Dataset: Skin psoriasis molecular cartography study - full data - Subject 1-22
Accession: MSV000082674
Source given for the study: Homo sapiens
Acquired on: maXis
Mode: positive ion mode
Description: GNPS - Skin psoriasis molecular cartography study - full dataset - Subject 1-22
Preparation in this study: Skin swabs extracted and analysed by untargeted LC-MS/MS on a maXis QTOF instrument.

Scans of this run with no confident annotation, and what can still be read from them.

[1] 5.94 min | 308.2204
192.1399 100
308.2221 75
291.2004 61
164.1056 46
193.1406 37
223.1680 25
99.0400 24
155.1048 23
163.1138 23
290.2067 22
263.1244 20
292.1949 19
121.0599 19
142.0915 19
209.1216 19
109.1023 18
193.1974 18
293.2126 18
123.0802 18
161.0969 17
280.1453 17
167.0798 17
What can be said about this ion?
Tentative composition C18H30NO3+.

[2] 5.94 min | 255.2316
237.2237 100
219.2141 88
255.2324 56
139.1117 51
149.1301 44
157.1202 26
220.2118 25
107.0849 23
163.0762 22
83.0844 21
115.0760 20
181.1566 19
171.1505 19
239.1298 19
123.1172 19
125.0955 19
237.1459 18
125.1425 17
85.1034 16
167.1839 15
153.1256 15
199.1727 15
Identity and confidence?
The ion is C16H31O2+.

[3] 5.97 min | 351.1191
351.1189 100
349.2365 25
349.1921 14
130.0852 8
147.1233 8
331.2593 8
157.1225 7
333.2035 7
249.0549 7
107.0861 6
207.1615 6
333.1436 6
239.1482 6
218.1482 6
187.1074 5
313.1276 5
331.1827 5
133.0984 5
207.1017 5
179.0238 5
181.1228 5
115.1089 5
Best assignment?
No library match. Formula: undetermined. Fragments with one fitting formula: 147.1233 C5H15N4O+, 107.0861 C8H11+.

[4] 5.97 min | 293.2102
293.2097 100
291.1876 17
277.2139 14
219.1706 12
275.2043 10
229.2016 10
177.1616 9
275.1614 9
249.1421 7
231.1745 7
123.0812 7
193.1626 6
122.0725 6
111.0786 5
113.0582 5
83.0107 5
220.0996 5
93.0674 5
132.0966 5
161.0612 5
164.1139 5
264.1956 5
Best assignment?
Tentative composition C18H29O3+. This scan alone may not settle the call.

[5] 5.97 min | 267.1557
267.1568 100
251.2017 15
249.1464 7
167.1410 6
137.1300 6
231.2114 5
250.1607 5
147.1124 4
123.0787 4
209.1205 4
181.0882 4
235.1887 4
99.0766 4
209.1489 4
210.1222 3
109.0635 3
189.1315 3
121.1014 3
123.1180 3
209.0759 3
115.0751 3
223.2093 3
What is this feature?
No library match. Formula: undetermined. Precursor loses H2O to 249.1464. Fragments with one fitting formula: 147.1124 C6H15N2O2+.

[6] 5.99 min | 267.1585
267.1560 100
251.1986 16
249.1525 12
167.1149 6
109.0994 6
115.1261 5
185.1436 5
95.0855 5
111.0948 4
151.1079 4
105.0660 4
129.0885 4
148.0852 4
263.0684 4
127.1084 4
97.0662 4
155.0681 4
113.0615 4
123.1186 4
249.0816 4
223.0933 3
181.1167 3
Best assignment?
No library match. Formula: undetermined. Fragments with one fitting formula: 95.0855 C7H11+.

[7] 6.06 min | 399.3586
296.2956 100 C19H38NO+ (loss of C4H9NO2)
399.3590 26 C23H47N2O3+ precursor
297.2979 21
298.3041 2
Identity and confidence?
Likely pendecamaine, CCCCCCCCCCCCCCCC(=O)NCCC[N+](C)(C)CC(=O)[O-] or a close isomer (C23H46N2O3, [M+H]+). Estimated probability 0.80.
Ranked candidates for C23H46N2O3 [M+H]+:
pendecamaine, CCCCCCCCCCCCCCCC(=O)NCCC[N+](C)(C)CC(=O)[O-] (0.80)
not listed (0.20)

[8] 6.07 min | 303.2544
239.2017 100 C15H27O2+ (loss of C2H8O2)
221.1906 71 C15H25O+ (loss of C2H10O3)
163.0769 56
211.2074 40
203.1804 25 C15H23+ (loss of C2H12O4)
193.1963 24 C14H25+ (loss of C3H10O4)
267.2335 23 C17H31O2+ (loss of 2 H2O)
95.0849 21 C7H11+
121.0993 21
97.1026 19
123.1168 17 C9H15+ (loss of C8H20O4)
204.1830 14
133.1011 13 C10H13+ (loss of C7H22O4)
109.1027 13
165.1244 13
170.1178 13
217.1581 12
301.1682 10
111.1163 10 C8H15+ (loss of C9H20O4)
137.0983 10
239.2894 10
211.1125 9
Best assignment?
The ion is C17H35O4+. This scan alone may not settle the call. Estimated probability 0.95.

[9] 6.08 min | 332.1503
149.0604 100 C9H9O2+ (loss of C9H13NO3)
150.0621 13
313.1797 8
237.2217 8
330.3380 7
278.2602 7
105.0331 6 C7H5O+
313.2671 6
109.0654 6 C7H9O+
163.1200 5
211.1268 5
289.1847 5
258.2479 5
277.2691 5
297.2384 4
239.2010 4
267.1953 4
279.1988 4
205.1204 4
99.0842 4
218.1615 4
145.1892 4
Best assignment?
Tentative composition C18H22NO5+. Estimated probability 0.60.

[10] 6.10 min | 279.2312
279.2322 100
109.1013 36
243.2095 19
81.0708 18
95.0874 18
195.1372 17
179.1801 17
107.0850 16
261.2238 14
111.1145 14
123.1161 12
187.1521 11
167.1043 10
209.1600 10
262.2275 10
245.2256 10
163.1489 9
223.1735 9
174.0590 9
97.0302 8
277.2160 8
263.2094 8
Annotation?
The ion is C18H31O2+.

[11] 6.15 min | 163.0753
163.0753 100 C10H11O2+ precursor
105.0335 53 C7H5O+ (loss of C3H6O)
106.0404 2
132.0517 1
Identity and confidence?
Likely formula C10H10O2 ([M+H]+, ion C10H11O2+). Estimated probability 0.85.
Ranked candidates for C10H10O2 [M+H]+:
Allyl benzoate, C=CCOC(=O)c1ccccc1 (0.35)
Benzoylacetone, CC(=O)CC(=O)c1ccccc1 (0.09)
1-hexa-1,3,5-triynoxybutan-2-ol, C#CC#CC#COCC(O)CC (0.06)
not listed (0.50)

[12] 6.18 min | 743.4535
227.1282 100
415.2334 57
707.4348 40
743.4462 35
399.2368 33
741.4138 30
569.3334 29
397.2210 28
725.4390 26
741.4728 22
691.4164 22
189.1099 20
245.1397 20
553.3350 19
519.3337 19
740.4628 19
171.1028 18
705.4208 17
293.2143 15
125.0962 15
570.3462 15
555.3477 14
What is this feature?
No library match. Formula: undetermined. Precursor loses H2O to 725.4390, 2 H2O to 707.4348.

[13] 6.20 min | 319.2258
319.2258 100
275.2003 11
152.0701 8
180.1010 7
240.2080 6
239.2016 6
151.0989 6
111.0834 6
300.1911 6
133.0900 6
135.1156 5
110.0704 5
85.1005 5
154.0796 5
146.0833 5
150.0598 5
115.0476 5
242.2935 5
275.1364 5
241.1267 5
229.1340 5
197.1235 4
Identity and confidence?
Tentative composition C20H31O3+. This scan alone may not settle the call.

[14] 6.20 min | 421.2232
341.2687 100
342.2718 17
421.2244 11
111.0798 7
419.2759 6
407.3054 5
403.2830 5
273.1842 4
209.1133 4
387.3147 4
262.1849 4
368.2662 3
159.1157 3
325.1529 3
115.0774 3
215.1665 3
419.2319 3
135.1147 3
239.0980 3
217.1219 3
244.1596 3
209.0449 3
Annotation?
Tentative composition C18H38NaO7S+. This scan alone may not settle the call.

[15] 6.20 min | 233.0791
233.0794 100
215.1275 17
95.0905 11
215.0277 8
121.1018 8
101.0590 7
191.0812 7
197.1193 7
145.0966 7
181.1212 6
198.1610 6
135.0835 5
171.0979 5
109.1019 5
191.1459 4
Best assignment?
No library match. Formula: undetermined. Fragments with one fitting formula: 145.0966 C6H13N2O2+, 121.1018 C9H13+, 109.1019 C8H13+.

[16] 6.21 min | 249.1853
179.1068 100 C11H15O2+ (loss of C5H10)
249.1847 82 C16H25O2+ precursor
109.0283 23 C6H5O2+ (loss of C10H20)
105.0691 20 C8H9+ (loss of C8H16O2)
231.1798 19
179.1333 16
151.1185 16
123.0802 16 C8H11O+ (loss of C8H14O)
173.0861 16
117.0900 14 C6H13O2+ (loss of C10H12)
121.1016 14 C9H13+ (loss of C7H12O2)
167.0717 13
95.0855 13 C7H11+ (loss of C9H14O2)
135.1190 13
157.0945 12
180.1107 12
135.0789 12
151.1473 11 C11H19+ (loss of C5H6O2)
173.1185 11
205.1418 11
221.1914 11 C15H25O+ (loss of CO)
215.1785 11
Best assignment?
Likely formula C16H24O2 ([M+H]+, ion C16H25O2+). Estimated probability 0.72.

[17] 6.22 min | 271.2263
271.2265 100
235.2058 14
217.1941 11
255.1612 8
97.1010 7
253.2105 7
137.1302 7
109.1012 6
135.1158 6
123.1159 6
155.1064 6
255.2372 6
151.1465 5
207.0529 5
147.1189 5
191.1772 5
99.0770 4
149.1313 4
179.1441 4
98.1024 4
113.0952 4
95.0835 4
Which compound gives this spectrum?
The ion is C16H31O3+.

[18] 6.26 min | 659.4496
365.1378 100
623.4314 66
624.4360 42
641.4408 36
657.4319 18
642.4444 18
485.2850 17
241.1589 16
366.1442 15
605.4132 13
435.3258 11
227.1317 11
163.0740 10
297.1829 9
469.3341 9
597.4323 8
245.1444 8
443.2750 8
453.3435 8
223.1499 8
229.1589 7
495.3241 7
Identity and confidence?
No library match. Formula: undetermined. Precursor loses H2O to 641.4408, 2 H2O to 623.4314.

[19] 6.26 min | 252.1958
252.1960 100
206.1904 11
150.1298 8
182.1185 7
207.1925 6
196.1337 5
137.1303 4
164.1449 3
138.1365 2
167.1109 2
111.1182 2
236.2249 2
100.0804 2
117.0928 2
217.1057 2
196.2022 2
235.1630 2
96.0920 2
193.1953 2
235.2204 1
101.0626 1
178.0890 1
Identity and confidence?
The ion is C15H26NO2+.

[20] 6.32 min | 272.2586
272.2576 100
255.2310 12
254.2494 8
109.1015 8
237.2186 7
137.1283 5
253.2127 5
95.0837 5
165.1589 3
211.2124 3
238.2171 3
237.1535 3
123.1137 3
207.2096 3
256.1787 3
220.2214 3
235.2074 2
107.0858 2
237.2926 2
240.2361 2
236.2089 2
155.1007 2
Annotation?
Likely formula C16H33NO2 ([M+H]+, ion C16H34NO2+).

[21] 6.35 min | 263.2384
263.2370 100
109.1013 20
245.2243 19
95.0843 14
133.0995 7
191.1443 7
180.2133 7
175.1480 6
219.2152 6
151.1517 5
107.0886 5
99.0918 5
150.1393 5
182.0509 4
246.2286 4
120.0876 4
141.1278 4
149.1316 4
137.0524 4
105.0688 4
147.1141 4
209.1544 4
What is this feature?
Tentative composition C18H31O+.

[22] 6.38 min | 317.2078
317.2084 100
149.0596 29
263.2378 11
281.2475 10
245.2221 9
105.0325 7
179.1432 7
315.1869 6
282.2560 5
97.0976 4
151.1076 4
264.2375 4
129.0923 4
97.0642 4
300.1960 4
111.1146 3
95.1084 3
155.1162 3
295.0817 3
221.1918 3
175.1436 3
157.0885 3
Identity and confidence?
Tentative composition C18H30NaO3+. This scan alone may not settle the call.
